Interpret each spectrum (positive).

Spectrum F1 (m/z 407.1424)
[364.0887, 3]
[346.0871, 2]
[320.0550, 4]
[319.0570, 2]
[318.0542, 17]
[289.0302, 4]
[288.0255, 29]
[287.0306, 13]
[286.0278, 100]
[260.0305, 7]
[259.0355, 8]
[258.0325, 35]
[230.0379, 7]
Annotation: [M+H]+ of C20H23ClN2O5: Amlodipine metabolite M9, CCOC(=O)c1c(COCCN)nc(C)c(C(=O)OC)c1-c1ccccc1Cl. Much of the strong signal is not assigned to this ion. It comes off at 254 s.

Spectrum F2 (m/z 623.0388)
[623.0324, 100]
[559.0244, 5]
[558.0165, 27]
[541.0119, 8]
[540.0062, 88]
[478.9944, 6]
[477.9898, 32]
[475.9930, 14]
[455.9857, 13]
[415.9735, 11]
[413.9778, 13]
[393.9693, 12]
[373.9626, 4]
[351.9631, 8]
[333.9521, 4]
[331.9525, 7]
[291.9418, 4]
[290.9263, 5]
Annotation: Likely inorganic or metal-containing ion. A better scan would help confirm this. It comes off at 255 s.

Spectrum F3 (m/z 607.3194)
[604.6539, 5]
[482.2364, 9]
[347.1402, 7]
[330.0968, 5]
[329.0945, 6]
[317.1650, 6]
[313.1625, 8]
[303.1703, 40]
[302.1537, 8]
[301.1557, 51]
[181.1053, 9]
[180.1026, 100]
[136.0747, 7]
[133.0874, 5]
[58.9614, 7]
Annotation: C33H43N4O7+; most likely C33H42N4O7 as [M+H]+. No structure assigned. Likely class: Tetrapyrroles and derivatives. A better scan would help confirm this. It comes off at 256 s.
Annotated peaks: m/z 482.2364 C30H32N3O3+; m/z 347.1402 C21H19N2O3+; m/z 330.0968 C17H16NO6+; m/z 329.0945 C25H13O+; m/z 317.1650 C21H21N2O+; m/z 302.1537 C21H20NO+; m/z 180.1026 C10H14NO2+; m/z 136.0747 C8H10NO+

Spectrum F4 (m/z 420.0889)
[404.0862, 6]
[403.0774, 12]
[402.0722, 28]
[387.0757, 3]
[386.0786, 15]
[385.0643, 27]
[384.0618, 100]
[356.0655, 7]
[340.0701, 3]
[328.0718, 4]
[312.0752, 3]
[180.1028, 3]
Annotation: Best ion formula, uncertain: C21H14N3O7+. A better scan would help confirm this. It comes off at 216 s.
Annotated peaks: m/z 402.0722 C21H12N3O6+ loss of H2O

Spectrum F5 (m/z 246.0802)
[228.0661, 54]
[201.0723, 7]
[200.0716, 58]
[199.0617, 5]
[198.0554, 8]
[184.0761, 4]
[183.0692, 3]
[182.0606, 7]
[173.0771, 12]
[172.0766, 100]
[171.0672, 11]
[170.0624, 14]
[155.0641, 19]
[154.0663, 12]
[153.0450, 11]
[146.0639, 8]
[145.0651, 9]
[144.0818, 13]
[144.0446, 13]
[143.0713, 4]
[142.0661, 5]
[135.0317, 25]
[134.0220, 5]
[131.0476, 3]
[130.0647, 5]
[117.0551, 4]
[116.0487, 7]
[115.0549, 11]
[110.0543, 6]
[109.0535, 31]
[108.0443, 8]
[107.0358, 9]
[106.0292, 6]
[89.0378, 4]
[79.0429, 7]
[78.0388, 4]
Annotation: Reads as calcium adduct ion (CaC12H16NO2+). It comes off at 219 s.

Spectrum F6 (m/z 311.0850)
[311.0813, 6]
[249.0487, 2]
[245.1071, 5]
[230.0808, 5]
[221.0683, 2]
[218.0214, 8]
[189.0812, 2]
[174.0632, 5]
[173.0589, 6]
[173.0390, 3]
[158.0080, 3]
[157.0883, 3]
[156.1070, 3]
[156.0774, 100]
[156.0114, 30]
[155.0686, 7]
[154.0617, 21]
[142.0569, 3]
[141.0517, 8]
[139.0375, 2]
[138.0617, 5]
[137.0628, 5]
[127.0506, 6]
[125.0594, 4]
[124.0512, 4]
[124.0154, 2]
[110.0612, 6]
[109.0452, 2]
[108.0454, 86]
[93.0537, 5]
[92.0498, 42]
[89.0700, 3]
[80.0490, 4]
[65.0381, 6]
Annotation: [M+H]+ of C12H14N4O4S; best candidate, uncertain: Sulfadimethoxine, COc1cc(NS(=O)(=O)c2ccc(N)cc2)nc(OC)n1. Likely class: Benzene and substituted derivatives. A better scan would help confirm this. It comes off at 233 s.
Chance of each structure for C12H14N4O4S [M+H]+: Sulfadimethoxine, COc1cc(NS(=O)(=O)c2ccc(N)cc2)nc(OC)n1 0.68; Sulfadoxine, COc1ncnc(NS(=O)(=O)c2ccc(N)cc2)c1OC 0.07; sulphamoprine, COc1cc(OC)nc(NS(=O)(=O)c2ccc(N)cc2)n1 0.05; not listed 0.20
Annotated peaks: m/z 311.0813 C12H15N4O4S+ precursor; m/z 218.0214 C6H8N3O4S+ loss of C6H7N; m/z 156.0114 C6H6NO2S+; m/z 155.0686 C8H11O3+; m/z 127.0506 C5H7N2O2+; m/z 110.0612 C6H8NO+; m/z 92.0498 C6H6N+; m/z 65.0381 C5H5+

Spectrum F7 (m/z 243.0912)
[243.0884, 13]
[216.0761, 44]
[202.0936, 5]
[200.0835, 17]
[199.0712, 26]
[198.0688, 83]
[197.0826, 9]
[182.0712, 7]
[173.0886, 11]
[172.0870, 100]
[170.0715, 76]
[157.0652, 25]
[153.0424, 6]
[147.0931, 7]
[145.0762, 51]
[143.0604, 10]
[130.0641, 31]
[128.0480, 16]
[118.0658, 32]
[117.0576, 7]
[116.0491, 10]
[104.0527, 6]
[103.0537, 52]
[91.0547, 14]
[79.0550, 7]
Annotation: Likely lumichrome, Cc1cc2nc3[nH]c(=O)[nH]c(=O)c3nc2cc1C (C12H10N4O2, [M+H]+). Likely class: Pteridines and derivatives. A better scan would help confirm this. It comes off at 213 s.
Chance of each structure for C12H10N4O2 [M+H]+: lumichrome, Cc1cc2nc3[nH]c(=O)[nH]c(=O)c3nc2cc1C 0.87; not listed 0.13
Annotated peaks: m/z 243.0884 C12H11N4O2+ precursor; m/z 216.0761 C11H10N3O2+ loss of HCN; m/z 197.0826 C11H9N4+ loss of CH2O2; m/z 182.0712 C11H8N3+ loss of CH3NO2; m/z 172.0870 C10H10N3+ loss of C2HNO2; m/z 170.0715 C10H8N3+ loss of C2H3NO2; m/z 145.0762 C9H9N2+ loss of C3H2N2O2; m/z 143.0604 C9H7N2+; m/z 130.0641 C9H8N+; m/z 128.0480 C9H6N+; m/z 118.0658 C8H8N+; m/z 116.0491 C8H6N+; m/z 103.0537 C8H7+; m/z 91.0547 C7H7+; m/z 79.0550 C6H7+

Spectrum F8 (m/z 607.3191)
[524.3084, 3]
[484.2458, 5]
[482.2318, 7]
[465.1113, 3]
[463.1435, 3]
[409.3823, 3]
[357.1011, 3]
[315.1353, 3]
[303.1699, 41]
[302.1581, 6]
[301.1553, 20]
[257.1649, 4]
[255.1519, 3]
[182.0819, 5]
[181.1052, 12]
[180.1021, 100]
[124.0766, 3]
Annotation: C33H43N4O7+; most likely C33H42N4O7 as [M+H]+. No structure assigned. Likely class: Tetrapyrroles and derivatives. It comes off at 263 s.
Annotated peaks: m/z 482.2318 C31H32NO4+; m/z 182.0819 C9H12NO3+; m/z 180.1021 C10H14NO2+

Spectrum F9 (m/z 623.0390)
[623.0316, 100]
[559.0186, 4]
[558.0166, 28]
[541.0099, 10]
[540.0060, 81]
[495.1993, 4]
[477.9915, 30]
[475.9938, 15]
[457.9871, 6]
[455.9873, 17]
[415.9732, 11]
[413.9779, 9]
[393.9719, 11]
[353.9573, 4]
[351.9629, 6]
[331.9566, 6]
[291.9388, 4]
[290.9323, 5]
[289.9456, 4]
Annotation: Likely inorganic or metal-containing ion. A better scan would help confirm this. It comes off at 258 s.

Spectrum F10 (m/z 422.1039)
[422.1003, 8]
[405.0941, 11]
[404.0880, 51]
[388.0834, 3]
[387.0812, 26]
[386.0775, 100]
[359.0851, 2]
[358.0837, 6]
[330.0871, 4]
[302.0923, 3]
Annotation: Best ion formula, uncertain: C21H16N3O7+. It comes off at 212 s.
Annotated peaks: m/z 422.1003 C21H16N3O7+ precursor; m/z 404.0880 C21H14N3O6+ loss of H2O; m/z 386.0775 C21H12N3O5+ loss of 2 H2O; m/z 358.0837 C20H12N3O4+ loss of CH2O2 + H2O

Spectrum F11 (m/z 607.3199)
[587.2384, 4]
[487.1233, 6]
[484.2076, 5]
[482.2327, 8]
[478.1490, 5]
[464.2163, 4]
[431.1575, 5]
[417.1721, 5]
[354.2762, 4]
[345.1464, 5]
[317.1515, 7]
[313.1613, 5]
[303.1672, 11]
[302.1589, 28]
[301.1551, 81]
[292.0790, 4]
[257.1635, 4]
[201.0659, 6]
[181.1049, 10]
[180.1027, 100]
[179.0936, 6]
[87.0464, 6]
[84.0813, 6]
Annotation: C33H43N4O7+; most likely C33H42N4O7 as [M+H]+. No structure assigned. Likely class: Tetrapyrroles and derivatives. A better scan would help confirm this. It comes off at 257 s.
Annotated peaks: m/z 482.2327 C31H32NO4+; m/z 292.0790 C14H14NO6+; m/z 257.1635 C16H21N2O+; m/z 201.0659 C11H9N2O2+; m/z 180.1027 C10H14NO2+; m/z 84.0813 C5H10N+

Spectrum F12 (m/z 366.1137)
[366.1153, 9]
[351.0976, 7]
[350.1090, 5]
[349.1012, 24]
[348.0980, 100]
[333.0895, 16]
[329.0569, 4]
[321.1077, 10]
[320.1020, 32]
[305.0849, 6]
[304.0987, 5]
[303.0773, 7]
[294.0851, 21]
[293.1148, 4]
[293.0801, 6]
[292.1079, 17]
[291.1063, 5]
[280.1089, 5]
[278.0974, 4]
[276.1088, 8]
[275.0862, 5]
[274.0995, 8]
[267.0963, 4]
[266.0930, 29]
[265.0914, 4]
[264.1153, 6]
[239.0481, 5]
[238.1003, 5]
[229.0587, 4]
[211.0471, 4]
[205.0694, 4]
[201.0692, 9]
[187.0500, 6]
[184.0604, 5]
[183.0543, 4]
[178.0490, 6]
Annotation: Likely Amoxicillin, CC1(C)SC2C(NC(=O)C(N)c3ccc(O)cc3)C(=O)N2C1C(=O)O or a close isomer (C16H19N3O5S, [M+H]+). A better scan would help confirm this. It comes off at 201 s.
Chance of each structure for C16H19N3O5S [M+H]+: Amoxicillin, CC1(C)SC2C(NC(=O)C(N)c3ccc(O)cc3)C(=O)N2C1C(=O)O 0.36; amoxicillin diketopiperazine, CC1(C)SC(C2NC(=O)C(c3ccc(O)cc3)NC2=O)NC1C(=O)O 0.05; CC1(C)SC2(N)C(C(=O)C(N)c3ccc(O)cc3)C(=O)N2C1C(=O)O 0.05; not listed 0.54
Annotated peaks: m/z 348.0980 C16H18N3O4S+ loss of H2O; m/z 320.1020 C15H18N3O3S+ loss of CH2O2; m/z 303.0773 C15H15N2O3S+ loss of CH5NO2; m/z 294.0851 C16H12N3O3+ loss of H8O2S; m/z 293.1148 C14H17N2O5+ loss of C2H3NS; m/z 293.0801 C15H17O4S+ loss of CH3N3O; m/z 292.1079 C14H18N3O2S+ loss of C2H2O3; m/z 280.1089 C13H18N3O2S+ loss of C3H2O3; m/z 275.0862 C14H15N2O2S+ loss of C2H5NO3; m/z 274.0995 C14H16N3OS+ loss of C2H4O4; m/z 264.1153 C13H18N3OS+; m/z 239.0481 C10H11N2O3S+; m/z 238.1003 C11H16N3OS+; m/z 229.0587 C12H9N2O3+; m/z 187.0500 C10H7N2O2+; m/z 184.0604 C8H10NO4+; m/z 178.0490 C9H8NO3+

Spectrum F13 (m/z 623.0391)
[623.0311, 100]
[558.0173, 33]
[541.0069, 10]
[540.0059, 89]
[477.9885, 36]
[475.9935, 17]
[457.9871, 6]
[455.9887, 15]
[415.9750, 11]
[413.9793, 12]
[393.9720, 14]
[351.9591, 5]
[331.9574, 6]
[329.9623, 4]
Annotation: Likely inorganic or metal-containing ion. A better scan would help confirm this. It comes off at 227 s.

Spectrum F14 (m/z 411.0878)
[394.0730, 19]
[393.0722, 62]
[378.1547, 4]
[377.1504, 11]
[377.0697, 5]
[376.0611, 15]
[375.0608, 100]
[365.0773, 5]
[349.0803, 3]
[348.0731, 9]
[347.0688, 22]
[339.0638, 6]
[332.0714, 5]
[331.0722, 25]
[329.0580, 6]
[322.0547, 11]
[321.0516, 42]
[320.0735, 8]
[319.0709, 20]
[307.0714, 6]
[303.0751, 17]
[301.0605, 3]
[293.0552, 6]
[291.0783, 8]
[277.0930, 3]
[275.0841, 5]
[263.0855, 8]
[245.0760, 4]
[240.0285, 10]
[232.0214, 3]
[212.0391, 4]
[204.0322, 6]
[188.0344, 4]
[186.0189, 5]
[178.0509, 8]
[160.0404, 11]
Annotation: Best ion formula, uncertain: C20H15N2O8+. It comes off at 262 s.
Chance of each structure for C20H14N2O8 [M+H]+: O=C1C=C(Nc2ccc(O)c(C(=O)O)c2)C(=O)C=C1Nc1ccc(O)c(C(=O)O)c1 0.29; not listed 0.71
Annotated peaks: m/z 393.0722 C20H13N2O7+ loss of H2O; m/z 375.0608 C20H11N2O6+ loss of 2 H2O; m/z 365.0773 C19H13N2O6+ loss of CH2O2; m/z 331.0722 C19H11N2O4+ loss of CH4O4; m/z 321.0516 C17H9N2O5+ loss of C3H6O3; m/z 319.0709 C18H11N2O4+ loss of C2H4O4; m/z 307.0714 C17H11N2O4+; m/z 303.0751 C18H11N2O3+; m/z 293.0552 C16H9N2O4+; m/z 291.0783 C17H11N2O3+; m/z 188.0344 C10H6NO3+; m/z 160.0404 C9H6NO2+

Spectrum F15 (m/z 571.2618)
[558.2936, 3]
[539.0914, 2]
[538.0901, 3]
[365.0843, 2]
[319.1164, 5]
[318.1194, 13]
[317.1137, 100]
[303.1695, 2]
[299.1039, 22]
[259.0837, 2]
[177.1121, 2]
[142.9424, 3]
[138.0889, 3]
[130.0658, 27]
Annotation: C32H35N4O6+; most likely C32H34N4O6 as [M+H]+. No structure assigned. It comes off at 248 s.
Annotated peaks: m/z 130.0658 C9H8N+

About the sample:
Organism: Homo sapiens
Instrument: maXis
Preparation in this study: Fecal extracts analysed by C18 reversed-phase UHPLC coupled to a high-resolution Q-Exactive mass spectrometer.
Material: feces
Clinical group: ulcerative colitis
Project: IBD Severity Part 2 Human Samples
MassIVE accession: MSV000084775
